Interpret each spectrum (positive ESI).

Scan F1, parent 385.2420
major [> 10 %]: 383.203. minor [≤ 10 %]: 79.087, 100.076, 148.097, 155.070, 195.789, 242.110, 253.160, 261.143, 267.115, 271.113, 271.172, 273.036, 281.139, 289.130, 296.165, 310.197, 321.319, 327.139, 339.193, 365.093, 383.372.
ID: Best ion formula, uncertain: C24H33O4+. A better scan would help confirm this. Retention time: 377 s.

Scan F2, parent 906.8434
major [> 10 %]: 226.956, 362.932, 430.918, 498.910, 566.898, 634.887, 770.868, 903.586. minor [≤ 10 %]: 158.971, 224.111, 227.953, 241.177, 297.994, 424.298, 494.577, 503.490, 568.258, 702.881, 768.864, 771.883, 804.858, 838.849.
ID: Best ion formula, uncertain: C57H112NO6+. A better scan would help confirm this. Some main peaks are unassigned, so the spectrum may be mixed. Retention time: 751 s.

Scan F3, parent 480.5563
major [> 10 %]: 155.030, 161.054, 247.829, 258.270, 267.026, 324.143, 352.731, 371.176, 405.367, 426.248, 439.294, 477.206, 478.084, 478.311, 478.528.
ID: Best ion formula, uncertain: C33H70N+. A better scan would help confirm this. Retention time: 622 s.

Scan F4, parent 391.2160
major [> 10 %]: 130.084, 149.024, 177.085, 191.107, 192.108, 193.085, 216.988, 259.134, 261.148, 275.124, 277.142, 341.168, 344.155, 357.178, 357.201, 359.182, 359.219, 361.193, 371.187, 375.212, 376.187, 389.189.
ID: Best ion formula, uncertain: C22H31O6+. A better scan would help confirm this. Retention time: 192 s.

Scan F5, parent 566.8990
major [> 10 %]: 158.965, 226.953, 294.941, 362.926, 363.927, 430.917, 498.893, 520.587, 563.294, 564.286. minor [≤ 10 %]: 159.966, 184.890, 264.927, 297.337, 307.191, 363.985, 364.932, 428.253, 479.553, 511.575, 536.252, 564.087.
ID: Likely inorganic or metal-containing ion. Estimated probability 0.80. Retention time: 750 s.

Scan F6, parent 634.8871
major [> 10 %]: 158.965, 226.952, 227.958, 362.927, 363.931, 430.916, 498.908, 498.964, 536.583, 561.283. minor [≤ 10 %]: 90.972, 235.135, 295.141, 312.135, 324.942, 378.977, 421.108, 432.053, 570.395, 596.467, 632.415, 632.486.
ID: Likely inorganic or metal-containing ion. Estimated probability 0.80. Retention time: 702 s.

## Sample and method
Species: Cyanobacteria
Acquired on: maXis
Preparation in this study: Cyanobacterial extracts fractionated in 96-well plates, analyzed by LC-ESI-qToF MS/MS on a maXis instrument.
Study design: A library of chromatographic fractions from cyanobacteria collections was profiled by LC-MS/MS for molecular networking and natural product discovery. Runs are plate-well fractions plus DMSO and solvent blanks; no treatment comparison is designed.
This injection: method: LC-ESI-qToF MS/MS, maXis
Data set: Cyanobacteria
